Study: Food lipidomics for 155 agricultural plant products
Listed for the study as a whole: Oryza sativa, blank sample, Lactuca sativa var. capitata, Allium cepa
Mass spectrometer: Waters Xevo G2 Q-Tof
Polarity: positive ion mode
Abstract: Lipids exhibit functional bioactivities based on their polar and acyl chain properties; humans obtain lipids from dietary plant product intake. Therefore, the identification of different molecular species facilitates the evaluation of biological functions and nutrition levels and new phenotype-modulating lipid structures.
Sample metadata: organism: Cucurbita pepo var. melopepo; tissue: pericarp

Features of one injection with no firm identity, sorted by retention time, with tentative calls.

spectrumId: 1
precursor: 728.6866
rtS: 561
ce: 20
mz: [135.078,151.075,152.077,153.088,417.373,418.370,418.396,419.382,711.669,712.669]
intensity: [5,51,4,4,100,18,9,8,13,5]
ion: [null,"C9H11O2+",null,null,"C28H49O2+","C27H48NO2+",null,null,"C48H87O3+ (loss of NH3)",null]
Assignment: Likely formula C48H86O3 ([M+NH4]+, ion C48H90NO3+). Confidence 0.73.
Structure candidates for C48H86O3 [M+NH4]+, most likely first: 12% CCCCCCCCCCCCCCCCCCCC(=O)Oc1cc2c(c(C)c1C)OC(C)(CCCC(C)CCCC(C)CCCC(C)C)CC2 (in silico) | 8% CCCCCCCCCCCCCCCCCCCC(=O)Oc1cc(C)c2c(c1C)CCC(C)(CCCC(C)CCCC(C)CCCC(C)C)O2 (in silico) | 80% not listed

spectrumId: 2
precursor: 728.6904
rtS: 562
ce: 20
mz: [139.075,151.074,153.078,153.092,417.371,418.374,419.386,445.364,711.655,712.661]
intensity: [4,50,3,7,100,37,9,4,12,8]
ion: ["C8H11O2+","C9H11O2+",null,"C9H13O2+","C28H49O2+",null,"C28H51O2+","C29H49O3+",null,"C47H86NO3+ (loss of CH4)"]
Assignment: Likely formula C48H86O3 ([M+NH4]+, ion C48H90NO3+). Confidence 0.74.
Structure candidates for C48H86O3 [M+NH4]+, most likely first: 12% CCCCCCCCCCCCCCCCCCCC(=O)Oc1cc2c(c(C)c1C)OC(C)(CCCC(C)CCCC(C)CCCC(C)C)CC2 (in silico) | 8% CCCCCCCCCCCCCCCCCCCC(=O)Oc1cc(C)c2c(c1C)CCC(C)(CCCC(C)CCCC(C)CCCC(C)C)O2 (in silico) | 80% not listed

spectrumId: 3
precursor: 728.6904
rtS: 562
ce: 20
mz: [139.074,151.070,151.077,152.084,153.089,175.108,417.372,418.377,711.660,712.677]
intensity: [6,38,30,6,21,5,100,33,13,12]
ion: ["C8H11O2+",null,"C9H11O2+",null,"C9H13O2+",null,"C28H49O2+",null,"C48H87O3+ (loss of NH3)",null]
Assignment: Likely formula C48H86O3 ([M+NH4]+, ion C48H90NO3+). Confidence 0.72.
Structure candidates for C48H86O3 [M+NH4]+, most likely first: 12% CCCCCCCCCCCCCCCCCCCC(=O)Oc1cc2c(c(C)c1C)OC(C)(CCCC(C)CCCC(C)CCCC(C)C)CC2 (in silico) | 8% CCCCCCCCCCCCCCCCCCCC(=O)Oc1cc(C)c2c(c1C)CCC(C)(CCCC(C)CCCC(C)CCCC(C)C)O2 (in silico) | 80% not listed
